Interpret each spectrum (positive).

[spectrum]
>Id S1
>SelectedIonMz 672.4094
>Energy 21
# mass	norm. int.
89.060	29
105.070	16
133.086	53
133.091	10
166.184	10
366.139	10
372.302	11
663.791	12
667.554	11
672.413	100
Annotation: Formula: undetermined. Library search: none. Elutes at 26.7 min.

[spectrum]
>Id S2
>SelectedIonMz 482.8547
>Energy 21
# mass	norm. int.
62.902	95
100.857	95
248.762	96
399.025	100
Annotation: Reads as inorganic or metal-containing ion. Elutes at 26.3 min.

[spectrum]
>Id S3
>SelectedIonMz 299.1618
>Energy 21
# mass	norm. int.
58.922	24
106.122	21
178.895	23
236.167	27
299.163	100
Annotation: The ion is C17H24NaO3+. Another ion of the same compound would help confirm this. The spectrum may be mixed. Elutes at 26.4 min.

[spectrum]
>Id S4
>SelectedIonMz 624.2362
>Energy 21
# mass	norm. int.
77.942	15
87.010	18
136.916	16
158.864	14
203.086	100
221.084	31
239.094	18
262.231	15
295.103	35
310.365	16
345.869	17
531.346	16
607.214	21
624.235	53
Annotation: Tentative formulas, best first: C32H38N3O8S+, score 0.16. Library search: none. Elutes at 23.6 min.

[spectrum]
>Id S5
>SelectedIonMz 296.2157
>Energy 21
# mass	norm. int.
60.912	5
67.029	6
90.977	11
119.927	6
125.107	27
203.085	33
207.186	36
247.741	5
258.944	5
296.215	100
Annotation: Formula: undetermined. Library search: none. Elutes at 24.0 min.

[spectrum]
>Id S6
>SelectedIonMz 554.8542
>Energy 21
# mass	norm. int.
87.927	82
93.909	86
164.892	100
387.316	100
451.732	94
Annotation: Reads as inorganic or metal-containing ion. Elutes at 26.0 min.

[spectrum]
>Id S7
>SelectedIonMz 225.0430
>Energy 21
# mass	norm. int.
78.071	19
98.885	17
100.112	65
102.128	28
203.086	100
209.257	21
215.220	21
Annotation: Formula: undetermined. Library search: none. The spectrum may be mixed. Elutes at 24.8 min.

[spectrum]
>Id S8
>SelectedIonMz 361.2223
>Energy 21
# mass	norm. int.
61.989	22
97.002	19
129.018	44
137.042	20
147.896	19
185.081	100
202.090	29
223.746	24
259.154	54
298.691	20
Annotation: [M+H]+ of C18H32O7; best candidate, uncertain: Tributyl citrate, CCCCOC(=O)CC(O)(CC(=O)OCCCC)C(=O)OCCCC. Class: Carboxylic acids and derivatives. Elutes at 26.6 min.
Assigned peaks: 259.154 C13H23O5+ (C5H10O2 lost); 185.081 C9H13O4+ (C9H20O3 lost); 129.018 C5H5O4+
Chance of each structure for C18H32O7 [M+H]+: Tributyl citrate, CCCCOC(=O)CC(O)(CC(=O)OCCCC)C(=O)OCCCC, p=0.65; CCCCOC(=O)CC(O)(CC(=O)OCC(C)C)C(=O)OCCCC, p=0.08; tris(2-methylpropyl) 2-hydroxypropane-1,2,3-tricarboxylate, CC(C)COC(=O)CC(O)(CC(=O)OCC(C)C)C(=O)OCC(C)C, p=0.08; CCCCOC(=O)CC(O)(CC(=O)OCC(C)C)C(=O)OCC(C)C, p=0.04; none of these, p=0.15

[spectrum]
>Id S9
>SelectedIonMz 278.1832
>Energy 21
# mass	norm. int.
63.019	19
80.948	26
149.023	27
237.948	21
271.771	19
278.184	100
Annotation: Ion formula probably C17H25O3+. The selected precursor is its M+1 isotope peak. The spectrum may be mixed. Elutes at 25.3 min.

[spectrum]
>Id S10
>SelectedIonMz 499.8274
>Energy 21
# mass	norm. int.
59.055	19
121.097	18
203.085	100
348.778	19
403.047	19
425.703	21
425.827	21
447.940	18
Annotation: Mass differences fit C2H2O3 to 425.827. Formula: undetermined. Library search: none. Elutes at 23.5 min.

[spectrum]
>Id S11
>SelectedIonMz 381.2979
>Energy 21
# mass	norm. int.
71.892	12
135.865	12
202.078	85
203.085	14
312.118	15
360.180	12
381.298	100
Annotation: Tentative formulas, best first: C21H42NaO4+, score 0.09. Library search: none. Elutes at 23.0 min.

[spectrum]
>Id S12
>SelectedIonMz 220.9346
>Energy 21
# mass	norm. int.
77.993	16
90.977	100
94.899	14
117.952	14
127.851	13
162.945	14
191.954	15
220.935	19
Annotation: Reads as inorganic or metal-containing ion. The spectrum may be mixed. Elutes at 24.6 min.

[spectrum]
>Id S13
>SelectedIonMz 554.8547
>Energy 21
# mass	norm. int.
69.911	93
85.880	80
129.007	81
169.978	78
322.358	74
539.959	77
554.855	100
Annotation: Reads as inorganic or metal-containing ion. Elutes at 24.7 min.

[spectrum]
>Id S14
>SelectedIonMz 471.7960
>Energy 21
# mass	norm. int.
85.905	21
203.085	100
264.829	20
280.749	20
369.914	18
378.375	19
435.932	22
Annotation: Reads as inorganic or metal-containing ion. Elutes at 23.7 min.

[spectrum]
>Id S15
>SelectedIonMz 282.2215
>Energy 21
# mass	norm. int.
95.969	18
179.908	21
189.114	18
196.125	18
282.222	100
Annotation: Ion formula probably C20H28N+. Elutes at 24.2 min.

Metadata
Species: Homo sapiens; human cytomegalovirus
MS platform: Thermo Orbitrap Exploris 240
Study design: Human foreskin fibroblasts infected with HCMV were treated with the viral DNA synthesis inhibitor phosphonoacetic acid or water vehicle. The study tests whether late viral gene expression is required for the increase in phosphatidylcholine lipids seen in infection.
Sample metadata: strain: primary human foreskin fibroblasts (HFF); treatment: HCMV infection with phosphonoacetic acid; method: positive mode, reversed phase C18; dose: 100 ug/mL; material: cultured primary fibroblast cells; time: 72 hours post infection
Title: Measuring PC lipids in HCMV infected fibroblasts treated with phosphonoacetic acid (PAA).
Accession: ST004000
